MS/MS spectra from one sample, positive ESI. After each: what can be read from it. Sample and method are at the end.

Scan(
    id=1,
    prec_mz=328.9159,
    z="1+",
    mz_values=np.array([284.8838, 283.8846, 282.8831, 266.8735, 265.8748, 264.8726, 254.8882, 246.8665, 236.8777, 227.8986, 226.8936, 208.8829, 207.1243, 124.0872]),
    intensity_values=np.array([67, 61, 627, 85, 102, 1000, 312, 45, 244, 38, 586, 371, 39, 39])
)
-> Likely inorganic or metal-containing ion. Confidence 0.80. Observed at 7.9 min.

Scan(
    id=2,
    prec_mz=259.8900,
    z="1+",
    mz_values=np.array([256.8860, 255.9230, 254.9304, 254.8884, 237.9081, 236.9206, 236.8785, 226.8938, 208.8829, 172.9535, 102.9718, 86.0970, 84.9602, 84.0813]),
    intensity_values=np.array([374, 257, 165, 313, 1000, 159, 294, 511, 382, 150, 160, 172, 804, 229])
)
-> Likely inorganic or metal-containing ion. Confidence 0.80. Observed at 7.9 min.

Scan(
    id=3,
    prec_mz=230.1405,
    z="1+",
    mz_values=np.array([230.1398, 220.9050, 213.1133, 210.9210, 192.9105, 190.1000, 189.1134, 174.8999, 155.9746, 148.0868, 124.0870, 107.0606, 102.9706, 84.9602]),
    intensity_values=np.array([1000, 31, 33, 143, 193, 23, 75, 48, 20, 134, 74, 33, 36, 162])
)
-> Ion formula probably C12H16N5+. Observed at 7.8 min.

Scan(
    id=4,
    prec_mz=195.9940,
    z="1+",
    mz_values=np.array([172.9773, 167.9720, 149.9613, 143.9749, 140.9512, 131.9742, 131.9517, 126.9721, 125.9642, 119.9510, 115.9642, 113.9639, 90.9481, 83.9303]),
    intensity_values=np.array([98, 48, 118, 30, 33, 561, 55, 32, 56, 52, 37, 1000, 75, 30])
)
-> Likely inorganic or metal-containing ion. Confidence 0.80. Observed at 7.8 min.

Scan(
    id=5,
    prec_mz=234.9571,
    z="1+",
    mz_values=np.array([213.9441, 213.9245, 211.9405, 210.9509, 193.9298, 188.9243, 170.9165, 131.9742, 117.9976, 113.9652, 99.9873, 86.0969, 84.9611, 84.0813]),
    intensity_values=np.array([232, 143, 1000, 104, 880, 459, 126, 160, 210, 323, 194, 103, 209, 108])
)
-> Likely inorganic or metal-containing ion. Confidence 0.80. Observed at 7.8 min.

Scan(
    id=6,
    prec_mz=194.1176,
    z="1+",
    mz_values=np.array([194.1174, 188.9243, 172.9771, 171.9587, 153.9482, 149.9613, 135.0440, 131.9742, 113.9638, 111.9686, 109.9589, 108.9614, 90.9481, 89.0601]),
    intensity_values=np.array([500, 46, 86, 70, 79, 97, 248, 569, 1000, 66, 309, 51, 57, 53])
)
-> Ion formula probably C11H16NO2+. Much of the strong signal is not assigned to this ion. Observed at 7.9 min.

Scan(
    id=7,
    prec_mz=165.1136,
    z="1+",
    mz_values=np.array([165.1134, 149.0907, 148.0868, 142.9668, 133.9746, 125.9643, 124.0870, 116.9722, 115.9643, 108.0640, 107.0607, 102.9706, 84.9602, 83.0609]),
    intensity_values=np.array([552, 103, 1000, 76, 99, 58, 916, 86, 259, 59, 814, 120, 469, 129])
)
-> Ion formula probably C8H13N4+. Confidence 0.67. Observed at 7.8 min.
Peaks:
- 165.1134 C8H13N4+ (precursor)
- 148.0868 C8H10N3+ (loss of NH3)
- 124.0870 C6H10N3+ (loss of C2H3N)
- 107.0607 C6H7N2+ (loss of C2H6N2)
- 83.0609 C4H7N2+ (loss of C4H6N2)

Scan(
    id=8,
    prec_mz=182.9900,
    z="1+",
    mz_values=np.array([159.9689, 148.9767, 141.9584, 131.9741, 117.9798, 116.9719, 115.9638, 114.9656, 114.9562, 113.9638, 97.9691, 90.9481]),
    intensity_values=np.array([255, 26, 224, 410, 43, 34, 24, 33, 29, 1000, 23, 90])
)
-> Likely inorganic or metal-containing ion. Confidence 0.80. Observed at 7.9 min.

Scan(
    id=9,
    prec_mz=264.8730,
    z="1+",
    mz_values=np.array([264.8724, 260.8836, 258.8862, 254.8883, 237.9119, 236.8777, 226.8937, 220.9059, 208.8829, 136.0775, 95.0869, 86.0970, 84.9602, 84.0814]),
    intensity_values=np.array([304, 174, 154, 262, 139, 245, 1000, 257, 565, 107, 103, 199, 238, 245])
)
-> Likely inorganic or metal-containing ion. Confidence 0.80. Observed at 7.8 min.

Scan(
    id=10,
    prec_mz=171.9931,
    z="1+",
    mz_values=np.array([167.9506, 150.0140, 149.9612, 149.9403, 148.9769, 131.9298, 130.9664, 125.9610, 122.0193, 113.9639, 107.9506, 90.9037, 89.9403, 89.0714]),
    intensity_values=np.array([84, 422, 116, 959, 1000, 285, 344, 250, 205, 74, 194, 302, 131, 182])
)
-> Likely inorganic or metal-containing ion. Confidence 0.80. Observed at 8.0 min.

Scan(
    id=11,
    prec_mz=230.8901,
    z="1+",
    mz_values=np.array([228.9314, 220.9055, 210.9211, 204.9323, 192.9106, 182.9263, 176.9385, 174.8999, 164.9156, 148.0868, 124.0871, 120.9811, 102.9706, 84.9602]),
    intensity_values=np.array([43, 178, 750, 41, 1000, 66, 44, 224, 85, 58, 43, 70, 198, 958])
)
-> Likely inorganic or metal-containing ion. Confidence 0.80. Observed at 7.9 min.

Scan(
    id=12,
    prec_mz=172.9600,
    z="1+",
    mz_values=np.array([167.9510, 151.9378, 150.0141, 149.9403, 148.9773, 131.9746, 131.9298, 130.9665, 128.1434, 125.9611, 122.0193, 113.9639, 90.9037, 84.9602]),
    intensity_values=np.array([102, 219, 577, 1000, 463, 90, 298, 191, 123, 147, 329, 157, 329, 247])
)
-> Likely inorganic or metal-containing ion. Confidence 0.80. Observed at 7.9 min.

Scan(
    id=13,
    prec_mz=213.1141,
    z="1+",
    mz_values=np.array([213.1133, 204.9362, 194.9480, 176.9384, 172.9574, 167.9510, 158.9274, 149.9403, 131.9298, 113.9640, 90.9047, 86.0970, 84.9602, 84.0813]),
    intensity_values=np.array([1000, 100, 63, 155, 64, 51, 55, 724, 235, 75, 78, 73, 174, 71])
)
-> Likely inorganic or metal-containing ion. Confidence 0.80. Observed at 7.8 min.

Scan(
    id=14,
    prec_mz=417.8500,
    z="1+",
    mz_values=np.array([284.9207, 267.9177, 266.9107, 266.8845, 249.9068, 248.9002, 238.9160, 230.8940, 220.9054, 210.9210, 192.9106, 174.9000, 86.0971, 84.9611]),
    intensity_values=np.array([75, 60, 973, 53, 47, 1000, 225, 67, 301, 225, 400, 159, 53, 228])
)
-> Likely inorganic or metal-containing ion. Confidence 0.80. Observed at 7.9 min.

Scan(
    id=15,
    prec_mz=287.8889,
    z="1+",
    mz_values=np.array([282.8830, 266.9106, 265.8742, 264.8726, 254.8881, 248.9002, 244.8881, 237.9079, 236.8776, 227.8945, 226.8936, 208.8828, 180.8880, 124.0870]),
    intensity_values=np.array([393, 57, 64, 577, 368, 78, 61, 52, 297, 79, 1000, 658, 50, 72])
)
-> Likely inorganic or metal-containing ion. Confidence 0.80. Observed at 7.9 min.

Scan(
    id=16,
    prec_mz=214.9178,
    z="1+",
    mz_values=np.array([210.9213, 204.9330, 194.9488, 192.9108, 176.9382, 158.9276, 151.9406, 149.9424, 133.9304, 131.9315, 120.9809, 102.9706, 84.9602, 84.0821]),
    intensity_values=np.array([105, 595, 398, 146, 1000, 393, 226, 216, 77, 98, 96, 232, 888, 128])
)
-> Likely inorganic or metal-containing ion. Confidence 0.80. Observed at 7.9 min.

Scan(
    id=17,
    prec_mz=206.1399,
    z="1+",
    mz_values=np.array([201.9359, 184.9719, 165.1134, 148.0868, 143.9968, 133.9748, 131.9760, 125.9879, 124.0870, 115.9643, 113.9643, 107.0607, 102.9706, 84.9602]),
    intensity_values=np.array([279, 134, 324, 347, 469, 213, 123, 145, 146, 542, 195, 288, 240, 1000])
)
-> Ion formula probably C10H16N5+. The call may need more than this one scan. Much of the strong signal is not assigned to this ion. Observed at 8.0 min.

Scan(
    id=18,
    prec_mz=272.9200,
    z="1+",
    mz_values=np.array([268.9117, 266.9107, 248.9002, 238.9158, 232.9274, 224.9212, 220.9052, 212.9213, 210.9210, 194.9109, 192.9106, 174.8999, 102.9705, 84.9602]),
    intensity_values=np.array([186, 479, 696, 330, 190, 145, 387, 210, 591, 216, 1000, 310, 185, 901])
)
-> Likely inorganic or metal-containing ion. Confidence 0.80. Observed at 7.9 min.

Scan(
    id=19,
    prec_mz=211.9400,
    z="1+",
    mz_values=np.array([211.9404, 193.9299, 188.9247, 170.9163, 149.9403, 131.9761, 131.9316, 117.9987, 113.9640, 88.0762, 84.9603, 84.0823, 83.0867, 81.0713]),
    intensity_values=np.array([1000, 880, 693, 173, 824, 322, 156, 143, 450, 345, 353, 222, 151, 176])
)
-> Likely inorganic or metal-containing ion. Confidence 0.80. Observed at 8.0 min.

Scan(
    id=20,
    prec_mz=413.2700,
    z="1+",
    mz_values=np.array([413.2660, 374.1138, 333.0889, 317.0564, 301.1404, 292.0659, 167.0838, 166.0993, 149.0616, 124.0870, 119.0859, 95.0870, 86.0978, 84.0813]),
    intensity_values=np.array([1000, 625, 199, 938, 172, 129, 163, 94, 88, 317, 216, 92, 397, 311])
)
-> Low-mass fragments fit 124.0870 C6H10N3+, 119.0859 C9H11+, 84.0813 C5H10N+. Possible markers: 84.0813 (lysine or pipecolate immonium). No formula scored well. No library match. Observed at 7.8 min.

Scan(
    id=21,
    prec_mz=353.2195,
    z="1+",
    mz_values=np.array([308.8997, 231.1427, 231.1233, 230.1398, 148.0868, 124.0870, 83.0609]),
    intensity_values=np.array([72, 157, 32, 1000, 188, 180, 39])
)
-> Probably not a sample metabolite as such: magnesium adduct ion, MgC13H35N3O4S+. Confidence 0.71. Observed at 7.8 min.

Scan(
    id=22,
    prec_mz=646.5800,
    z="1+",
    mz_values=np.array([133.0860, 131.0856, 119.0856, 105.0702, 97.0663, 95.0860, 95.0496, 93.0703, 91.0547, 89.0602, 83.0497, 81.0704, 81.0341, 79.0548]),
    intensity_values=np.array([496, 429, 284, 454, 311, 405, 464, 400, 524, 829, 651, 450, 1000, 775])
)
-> Likely inorganic or metal-containing ion. This scan alone may not settle the call. Confidence 0.52. Observed at 7.8 min.

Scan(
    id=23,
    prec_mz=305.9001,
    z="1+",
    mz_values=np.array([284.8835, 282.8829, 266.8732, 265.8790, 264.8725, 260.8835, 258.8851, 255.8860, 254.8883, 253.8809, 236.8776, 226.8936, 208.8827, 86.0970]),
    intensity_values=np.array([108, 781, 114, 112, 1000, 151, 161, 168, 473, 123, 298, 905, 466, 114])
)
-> Likely inorganic or metal-containing ion. Confidence 0.80. Observed at 7.8 min.

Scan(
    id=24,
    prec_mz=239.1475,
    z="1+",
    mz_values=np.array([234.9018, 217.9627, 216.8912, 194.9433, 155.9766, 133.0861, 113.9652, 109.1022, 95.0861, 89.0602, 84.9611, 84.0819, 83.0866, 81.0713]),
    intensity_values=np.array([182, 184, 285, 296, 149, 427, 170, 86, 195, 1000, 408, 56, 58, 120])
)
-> Ion formula probably C10H23O6+. This scan alone may not settle the call. Observed at 8.0 min.

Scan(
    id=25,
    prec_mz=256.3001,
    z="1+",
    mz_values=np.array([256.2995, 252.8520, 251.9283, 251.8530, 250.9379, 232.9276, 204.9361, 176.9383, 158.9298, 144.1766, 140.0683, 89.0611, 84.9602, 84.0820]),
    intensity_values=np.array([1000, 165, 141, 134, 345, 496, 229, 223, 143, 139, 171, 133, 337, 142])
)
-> Ion formula probably C17H38N+. The call may need more than this one scan. Much of the strong signal is not assigned to this ion. Observed at 8.0 min.

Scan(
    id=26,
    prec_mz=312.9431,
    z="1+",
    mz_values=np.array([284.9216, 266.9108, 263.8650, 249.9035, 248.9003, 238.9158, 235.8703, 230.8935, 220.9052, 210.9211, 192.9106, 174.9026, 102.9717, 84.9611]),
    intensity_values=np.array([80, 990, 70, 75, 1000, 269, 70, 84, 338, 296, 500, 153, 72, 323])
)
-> Likely inorganic or metal-containing ion. Confidence 0.80. Observed at 7.9 min.

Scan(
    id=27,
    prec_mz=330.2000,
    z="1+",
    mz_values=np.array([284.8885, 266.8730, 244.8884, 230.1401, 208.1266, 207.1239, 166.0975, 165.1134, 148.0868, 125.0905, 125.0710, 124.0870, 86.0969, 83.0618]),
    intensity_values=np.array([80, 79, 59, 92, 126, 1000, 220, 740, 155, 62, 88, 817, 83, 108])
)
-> Low-mass fragments fit 148.0868 C8H10N3+, 124.0870 C6H10N3+, 86.0969 C5H12N+. No formula scored well. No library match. Observed at 7.8 min.

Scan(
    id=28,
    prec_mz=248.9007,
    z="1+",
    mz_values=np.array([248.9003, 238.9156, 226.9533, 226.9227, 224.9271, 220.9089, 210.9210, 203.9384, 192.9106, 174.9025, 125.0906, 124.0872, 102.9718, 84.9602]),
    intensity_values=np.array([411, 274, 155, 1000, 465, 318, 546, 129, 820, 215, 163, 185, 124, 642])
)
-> Likely inorganic or metal-containing ion. Confidence 0.80. Observed at 8.0 min.

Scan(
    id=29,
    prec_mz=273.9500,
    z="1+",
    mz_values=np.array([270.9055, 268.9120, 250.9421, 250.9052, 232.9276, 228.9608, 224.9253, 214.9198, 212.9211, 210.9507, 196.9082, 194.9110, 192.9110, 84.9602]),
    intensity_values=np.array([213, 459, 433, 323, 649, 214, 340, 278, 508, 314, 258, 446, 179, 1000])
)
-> Likely inorganic or metal-containing ion. Confidence 0.80. Observed at 7.9 min.

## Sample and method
Organism: Homo sapiens
Mass spectrometer: Q Exactive
Preparation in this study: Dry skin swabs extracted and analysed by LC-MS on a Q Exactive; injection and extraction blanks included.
Clinical group: post rupture
Material: skin swab, left hip (dry swab)
Time: 18 days since placement
Project: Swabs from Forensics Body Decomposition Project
Tags: Corpse, Swab, Decomposition
